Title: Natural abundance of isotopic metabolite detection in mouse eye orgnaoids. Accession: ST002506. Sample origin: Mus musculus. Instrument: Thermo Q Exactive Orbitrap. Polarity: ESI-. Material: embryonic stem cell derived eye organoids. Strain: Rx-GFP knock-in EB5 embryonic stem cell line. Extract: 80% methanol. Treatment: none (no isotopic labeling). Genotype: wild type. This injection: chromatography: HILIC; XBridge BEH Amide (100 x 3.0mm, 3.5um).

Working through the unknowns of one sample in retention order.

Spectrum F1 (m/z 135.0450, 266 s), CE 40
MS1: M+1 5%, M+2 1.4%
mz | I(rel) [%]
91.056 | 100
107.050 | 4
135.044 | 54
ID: Likely formula C8H8O2 ([M-H]-, ion C8H7O2-).
Candidates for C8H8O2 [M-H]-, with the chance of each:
- o-Toluic acid, Cc1ccccc1C(=O)O: 0.07
- 4-Methylbenzoic acid, Cc1ccc(C(=O)O)cc1: 0.06
- none of these: 0.87
Fragment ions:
- 91.056 C7H7- (CO2 lost)
- 107.050 C7H7O- (CO lost)
- 135.044 C8H7O2- (precursor)

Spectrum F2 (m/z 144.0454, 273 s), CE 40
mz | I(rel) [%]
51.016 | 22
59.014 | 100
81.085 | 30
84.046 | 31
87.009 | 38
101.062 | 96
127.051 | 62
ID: Ion formula probably C9H6NO-. Much of the strong signal is not assigned to this ion. The spectrum may be mixed.

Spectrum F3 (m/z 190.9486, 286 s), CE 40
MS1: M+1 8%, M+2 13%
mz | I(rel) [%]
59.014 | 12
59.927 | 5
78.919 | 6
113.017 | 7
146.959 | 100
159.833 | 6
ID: The ion is C7H3Cl2O2-. What was isolated is the M+2 isotope of that ion.

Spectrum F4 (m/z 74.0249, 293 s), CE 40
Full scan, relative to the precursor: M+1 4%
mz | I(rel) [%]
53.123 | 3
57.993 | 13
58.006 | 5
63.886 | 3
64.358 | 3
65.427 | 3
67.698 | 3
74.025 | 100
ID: Tentatively Acetohydroxamic acid, CC(=O)NO (C2H5NO2, [M-H]-).
Candidates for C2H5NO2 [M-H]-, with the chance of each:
- Acetohydroxamic acid, CC(=O)NO: 0.51
- none of these: 0.49
Fragment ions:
- 57.993 CNO2- (CH4 lost)
- 74.025 C2H4NO2- (precursor)

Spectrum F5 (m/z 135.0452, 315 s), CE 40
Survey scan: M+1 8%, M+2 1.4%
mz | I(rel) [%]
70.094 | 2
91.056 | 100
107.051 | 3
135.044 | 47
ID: Likely formula C8H8O2 ([M-H]-, ion C8H7O2-).
Candidates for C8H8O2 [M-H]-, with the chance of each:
- o-Toluic acid, Cc1ccccc1C(=O)O: 0.30
- 4-Methylbenzoic acid, Cc1ccc(C(=O)O)cc1: 0.08
- none of these: 0.62
Fragment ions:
- 91.056 C7H7- (CO2 lost)
- 135.044 C8H7O2- (precursor)

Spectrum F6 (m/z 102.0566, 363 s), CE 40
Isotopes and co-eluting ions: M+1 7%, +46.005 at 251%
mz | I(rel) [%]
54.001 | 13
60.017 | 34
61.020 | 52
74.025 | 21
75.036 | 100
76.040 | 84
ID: Neutral losses: C2H4 to 74.025. Low-mass fragments fit 76.040 C2H6NO2-, 74.025 C2H4NO2-. Often a marker: 74.025 (glycinate); isomers are possible. Formula: undetermined. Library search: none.

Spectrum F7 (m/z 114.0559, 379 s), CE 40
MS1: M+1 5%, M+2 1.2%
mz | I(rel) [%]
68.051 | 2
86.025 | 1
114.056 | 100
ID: The ion is C5H8NO2-. Class: Carboxylic acids and derivatives.
Fragment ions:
- 68.051 C4H6N- (CH2O2 lost)
- 86.025 C3H4NO2- (C2H4 lost)
- 114.056 C5H8NO2- (precursor)

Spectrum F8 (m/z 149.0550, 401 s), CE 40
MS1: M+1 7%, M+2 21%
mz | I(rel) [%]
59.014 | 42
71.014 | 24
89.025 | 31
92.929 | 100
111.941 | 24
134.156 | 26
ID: Low-mass fragments fit 71.014 C3H3O2-, 59.014 C2H3O2-. Formula: undetermined. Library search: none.

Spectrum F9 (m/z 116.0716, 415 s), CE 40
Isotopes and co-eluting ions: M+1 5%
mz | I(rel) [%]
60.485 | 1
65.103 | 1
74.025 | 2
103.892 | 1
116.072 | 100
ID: The ion is C5H10NO2-. A better scan would help confirm this.

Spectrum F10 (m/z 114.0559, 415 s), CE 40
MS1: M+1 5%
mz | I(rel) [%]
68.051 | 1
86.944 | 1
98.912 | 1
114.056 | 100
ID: The ion is C5H8NO2-.

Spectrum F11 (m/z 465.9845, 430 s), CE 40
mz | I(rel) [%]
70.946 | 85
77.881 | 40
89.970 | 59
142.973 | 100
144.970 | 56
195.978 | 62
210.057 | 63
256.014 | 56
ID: Reads as inorganic or metal-containing ion.

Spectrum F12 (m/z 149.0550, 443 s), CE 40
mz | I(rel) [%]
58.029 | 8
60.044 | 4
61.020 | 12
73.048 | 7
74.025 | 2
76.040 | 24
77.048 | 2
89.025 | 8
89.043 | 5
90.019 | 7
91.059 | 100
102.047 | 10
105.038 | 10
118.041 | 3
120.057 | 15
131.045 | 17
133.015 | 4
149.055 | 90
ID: Neutral losses: H2O to 131.045. Formula: undetermined. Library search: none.

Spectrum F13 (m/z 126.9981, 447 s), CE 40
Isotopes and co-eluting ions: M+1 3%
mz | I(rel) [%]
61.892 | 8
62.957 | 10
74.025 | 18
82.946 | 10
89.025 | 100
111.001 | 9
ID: Ion formula probably C3H6ClO3-. What was isolated is the M+2 isotope of that ion.

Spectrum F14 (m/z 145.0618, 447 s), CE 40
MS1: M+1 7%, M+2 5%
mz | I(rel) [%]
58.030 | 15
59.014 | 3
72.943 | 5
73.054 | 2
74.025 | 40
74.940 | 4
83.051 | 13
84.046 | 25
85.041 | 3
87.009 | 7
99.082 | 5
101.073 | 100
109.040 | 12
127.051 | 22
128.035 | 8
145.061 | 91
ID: [M-H]- of C5H10N2O3; probably Ala-gly, CC(N)C(=O)NCC(=O)O or a near isomer. Class: Carboxylic acids and derivatives.
Candidates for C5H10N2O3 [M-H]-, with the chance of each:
- Ala-gly, CC(N)C(=O)NCC(=O)O: 0.73
- none of these: 0.27
Fragment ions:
- 58.030 C2H4NO- (C3H5NO2 lost)
- 74.025 C2H4NO2- (C3H5NO lost)
- 84.046 C4H6NO- (CH3NO2 lost)
- 87.009 C3H3O3- (C2H6N2 lost)
- 101.073 C4H9N2O- (CO2 lost)
- 109.040 C5H5N2O- (2 H2O lost)
- 127.051 C5H7N2O2- (H2O lost)
- 128.035 C5H6NO3- (NH3 lost)
- 145.061 C5H9N2O3- (precursor)

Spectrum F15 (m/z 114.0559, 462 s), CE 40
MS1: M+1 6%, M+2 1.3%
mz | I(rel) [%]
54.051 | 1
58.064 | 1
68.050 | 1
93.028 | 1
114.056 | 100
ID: The ion is C5H8NO2-.

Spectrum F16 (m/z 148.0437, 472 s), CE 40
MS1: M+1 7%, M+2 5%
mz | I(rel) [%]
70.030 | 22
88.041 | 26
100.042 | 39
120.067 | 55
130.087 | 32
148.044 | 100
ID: Likely formula C5H11NO2S ([M-H]-, ion C5H10NO2S-).

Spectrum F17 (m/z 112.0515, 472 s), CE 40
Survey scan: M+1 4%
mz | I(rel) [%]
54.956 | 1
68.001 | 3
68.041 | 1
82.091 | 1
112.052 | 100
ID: Likely formula C4H7N3O ([M-H]-, ion C4H6N3O-).
Fragment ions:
- 68.001 C2N2O-•
- 112.052 C4H6N3O- (precursor)

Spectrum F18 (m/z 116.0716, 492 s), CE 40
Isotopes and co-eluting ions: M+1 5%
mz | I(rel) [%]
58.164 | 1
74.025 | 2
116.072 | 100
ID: The ion is C5H10NO2-. A better scan would help confirm this.
Fragment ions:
- 74.025 C2H4NO2- (C3H6 lost)
- 116.072 C5H10NO2- (precursor)

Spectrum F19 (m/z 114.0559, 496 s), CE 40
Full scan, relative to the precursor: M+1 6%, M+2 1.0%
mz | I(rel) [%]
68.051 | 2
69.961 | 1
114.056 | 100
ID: The ion is C5H8NO2-. A better scan would help confirm this.
Fragment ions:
- 68.051 C4H6N- (CH2O2 lost)
- 114.056 C5H8NO2- (precursor)

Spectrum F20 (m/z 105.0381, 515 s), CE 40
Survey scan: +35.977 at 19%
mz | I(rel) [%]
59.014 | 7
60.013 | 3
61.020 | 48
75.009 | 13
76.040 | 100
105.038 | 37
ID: Formula: undetermined. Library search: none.

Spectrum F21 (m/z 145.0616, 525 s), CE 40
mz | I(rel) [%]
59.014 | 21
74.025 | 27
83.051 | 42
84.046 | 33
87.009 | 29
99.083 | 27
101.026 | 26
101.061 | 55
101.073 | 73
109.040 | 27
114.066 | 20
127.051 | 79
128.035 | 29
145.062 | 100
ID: [M-H]- of C5H10N2O3; probably Glutamine, NC(=O)CCC(N)C(=O)O or a near isomer. Class: Carboxylic acids and derivatives. The spectrum may be mixed.
Candidates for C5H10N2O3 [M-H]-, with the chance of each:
- Glutamine, NC(=O)CCC(N)C(=O)O: 0.40
- none of these: 0.60
Fragment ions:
- 59.014 C2H3O2- (C3H6N2O lost)
- 74.025 C2H4NO2- (C3H5NO lost)
- 84.046 C4H6NO- (CH3NO2 lost)
- 87.009 C3H3O3- (C2H6N2 lost)
- 101.073 C4H9N2O- (CO2 lost)
- 109.040 C5H5N2O- (2 H2O lost)
- 127.051 C5H7N2O2- (H2O lost)
- 128.035 C5H6NO3- (NH3 lost)
- 145.062 C5H9N2O3- (precursor)

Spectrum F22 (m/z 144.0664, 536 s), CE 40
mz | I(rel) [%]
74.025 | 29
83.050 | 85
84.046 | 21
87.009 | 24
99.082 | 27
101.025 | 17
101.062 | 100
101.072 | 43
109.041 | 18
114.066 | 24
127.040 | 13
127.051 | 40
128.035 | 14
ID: Neutral losses: HNCO to 101.062. Low-mass fragments fit 128.035 C5H6NO3-, 127.040 C6H7O3-, 87.009 C3H3O3-, 84.046 C4H6NO-, 83.050 C5H7O-, 74.025 C2H4NO2-. Often a marker: 74.025 (glycinate); isomers are possible. Formula: undetermined. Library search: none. The spectrum may be mixed.

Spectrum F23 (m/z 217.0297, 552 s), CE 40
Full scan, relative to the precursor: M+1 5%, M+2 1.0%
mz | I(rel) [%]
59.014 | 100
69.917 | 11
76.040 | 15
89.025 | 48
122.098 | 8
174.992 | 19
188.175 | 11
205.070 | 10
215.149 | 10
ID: Low-mass fragments fit 89.025 C3H5O3-, 76.040 C2H6NO2-, 59.014 C2H3O2-. Often a marker: 89.025 (lactate); isomers are possible. Formula: undetermined. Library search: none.

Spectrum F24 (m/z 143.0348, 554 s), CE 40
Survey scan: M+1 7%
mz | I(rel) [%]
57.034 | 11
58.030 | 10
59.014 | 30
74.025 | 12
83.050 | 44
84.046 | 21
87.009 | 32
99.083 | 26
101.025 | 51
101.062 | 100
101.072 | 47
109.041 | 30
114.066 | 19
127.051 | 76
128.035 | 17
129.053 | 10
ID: Likely formula C6H8O4 ([M-H]-, ion C6H7O4-). Much of the strong signal is not assigned to this ion.

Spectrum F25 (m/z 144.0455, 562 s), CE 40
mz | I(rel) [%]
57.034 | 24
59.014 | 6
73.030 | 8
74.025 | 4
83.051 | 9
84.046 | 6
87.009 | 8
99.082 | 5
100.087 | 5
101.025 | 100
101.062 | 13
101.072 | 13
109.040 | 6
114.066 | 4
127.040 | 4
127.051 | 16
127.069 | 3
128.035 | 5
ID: Formula: undetermined. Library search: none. The spectrum may be mixed.
